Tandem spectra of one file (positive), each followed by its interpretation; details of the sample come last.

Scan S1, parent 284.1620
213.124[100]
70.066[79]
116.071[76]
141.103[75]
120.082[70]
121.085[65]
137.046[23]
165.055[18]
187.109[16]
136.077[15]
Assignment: Likely formula C13H21N3O4 ([M+H]+, ion C13H22N3O4+). Estimated probability 0.80. tR 0.5 min.
Candidates for C13H21N3O4 [M+H]+, with the chance of each: Ala-Pro-Pro, CC(N)C(=O)N1CCCC1C(=O)N1CCCC1C(=O)O 0.40; Pro-Ala-Pro, CC(NC(=O)C1CCCN1)C(=O)N1CCCC1C(=O)O 0.14; none of these 0.46
Annotated peaks: 213.124 C10H17N2O3+ (loss of C3H5NO); 187.109 C8H15N2O3+ (loss of C5H7NO); 141.103 C7H13N2O+; 136.077 C8H10NO+; 120.082 C8H10N+; 116.071 C5H10NO2+; 70.066 C4H8N+

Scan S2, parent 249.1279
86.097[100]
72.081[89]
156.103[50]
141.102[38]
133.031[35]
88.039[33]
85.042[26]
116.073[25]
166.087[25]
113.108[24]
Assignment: Tentatively CSCCC(NC(=O)C(N)C(C)C)C(=O)O or a related isomer (C10H20N2O3S, [M+H]+). Class: Carboxylic acids and derivatives. Estimated probability 0.66. tR 0.6 min.
Candidates for C10H20N2O3S [M+H]+, with the chance of each: CSCCC(NC(=O)C(N)C(C)C)C(=O)O 0.24; CCCC(N)C(=O)NC(CCSC)C(=O)O (in silico) 0.03; none of these 0.73
Annotated peaks: 166.087 C9H12NO2+ (loss of CH9NOS); 156.103 C8H14NO2+ (loss of C2H7NOS); 141.102 C7H13N2O+; 113.108 C6H13N2+; 88.039 C3H6NO2+; 86.097 C5H12N+; 72.081 C4H10N+

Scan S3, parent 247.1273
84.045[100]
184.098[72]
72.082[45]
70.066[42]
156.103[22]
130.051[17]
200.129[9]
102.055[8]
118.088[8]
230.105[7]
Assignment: By mass alone: 118.088 C5H12NO2+, 102.055 C4H8NO2+, 72.082 C4H10N+, 70.066 C4H8N+. tR 0.4 min.

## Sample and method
Source given for the study: Homo sapiens
Acquired on: maXis
This injection: method: C18 RP-UHPLC, positive polarity, Bruker maXis Impact; material: pork.salami; extract: ethanol
Study: CIAO C18-LC-MS/MS Positive Polarity
Keywords: fecal, plasma, food
MassIVE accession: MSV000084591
